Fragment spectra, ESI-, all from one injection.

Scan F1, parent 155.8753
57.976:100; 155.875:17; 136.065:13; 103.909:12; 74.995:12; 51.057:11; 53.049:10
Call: Likely inorganic or metal-containing ion. A better scan would help confirm this. RT = 25.5 min Energy setting: 53.

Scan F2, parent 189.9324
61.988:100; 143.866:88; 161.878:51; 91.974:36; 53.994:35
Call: Likely inorganic or metal-containing ion. The spectrum may be mixed. RT = 25.5 min Energy setting: 53.

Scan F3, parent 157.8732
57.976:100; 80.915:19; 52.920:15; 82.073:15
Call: Likely inorganic or metal-containing ion. RT = 25.6 min Energy setting: 53.

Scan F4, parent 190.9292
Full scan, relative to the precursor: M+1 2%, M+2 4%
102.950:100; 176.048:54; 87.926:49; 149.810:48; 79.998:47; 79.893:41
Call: Likely inorganic or metal-containing ion. RT = 25.8 min Energy setting: 53.

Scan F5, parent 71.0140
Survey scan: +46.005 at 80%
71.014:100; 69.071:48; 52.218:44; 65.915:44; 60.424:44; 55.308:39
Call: Ion formula probably C3H3O2-. This ion alone may not settle the call. Much of the strong signal is not assigned to this ion. RT = 26.0 min Energy setting: 53.

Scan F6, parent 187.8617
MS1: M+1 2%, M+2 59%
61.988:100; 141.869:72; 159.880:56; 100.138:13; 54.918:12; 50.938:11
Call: Likely inorganic or metal-containing ion. A better scan would help confirm this. RT = 26.0 min Energy setting: 53.

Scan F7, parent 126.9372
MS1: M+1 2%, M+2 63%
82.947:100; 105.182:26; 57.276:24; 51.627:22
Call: Likely inorganic or metal-containing ion. A better scan would help confirm this. RT = 26.2 min Energy setting: 53.

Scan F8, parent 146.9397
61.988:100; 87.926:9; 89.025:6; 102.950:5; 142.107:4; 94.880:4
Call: Likely inorganic or metal-containing ion. A better scan would help confirm this. The spectrum may be mixed. RT = 26.3 min Energy setting: 53.

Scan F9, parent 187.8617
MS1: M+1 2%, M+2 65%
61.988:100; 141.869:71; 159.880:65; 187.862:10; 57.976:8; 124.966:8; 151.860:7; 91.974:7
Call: Likely inorganic or metal-containing ion. RT = 26.4 min Energy setting: 53.

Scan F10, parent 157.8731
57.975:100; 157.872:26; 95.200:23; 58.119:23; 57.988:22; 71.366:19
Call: Likely inorganic or metal-containing ion. A better scan would help confirm this. RT = 26.4 min Energy setting: 53.

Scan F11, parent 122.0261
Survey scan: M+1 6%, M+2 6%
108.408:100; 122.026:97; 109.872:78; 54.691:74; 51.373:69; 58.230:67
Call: Likely inorganic or metal-containing ion. A better scan would help confirm this. RT = 26.5 min Energy setting: 53.

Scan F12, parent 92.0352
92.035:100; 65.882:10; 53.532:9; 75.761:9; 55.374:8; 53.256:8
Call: Composition C2H6NO3-; not identified further. A better scan would help confirm this. RT = 26.5 min Energy setting: 53.

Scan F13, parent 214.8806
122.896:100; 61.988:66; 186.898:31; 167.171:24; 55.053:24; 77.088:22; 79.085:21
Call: Likely inorganic or metal-containing ion. RT = 26.5 min Energy setting: 53.

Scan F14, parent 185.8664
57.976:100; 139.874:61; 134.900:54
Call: Likely inorganic or metal-containing ion. A better scan would help confirm this. RT = 26.5 min Energy setting: 53.

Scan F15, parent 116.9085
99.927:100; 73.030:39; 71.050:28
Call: Likely inorganic or metal-containing ion. A better scan would help confirm this. The spectrum may be mixed. RT = 26.6 min Energy setting: 53.

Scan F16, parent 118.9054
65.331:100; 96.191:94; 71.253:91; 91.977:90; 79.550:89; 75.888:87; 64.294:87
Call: Likely inorganic or metal-containing ion. RT = 26.6 min Energy setting: 53.

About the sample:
Species: Rattus norvegicus
Acquired on: Thermo Q Exactive Orbitrap
Health: control (group housed)
Time: 3 weeks treatment
Dose: 15 mg/kg/day
Treatment: fluoxetine
Material: serum
Sample: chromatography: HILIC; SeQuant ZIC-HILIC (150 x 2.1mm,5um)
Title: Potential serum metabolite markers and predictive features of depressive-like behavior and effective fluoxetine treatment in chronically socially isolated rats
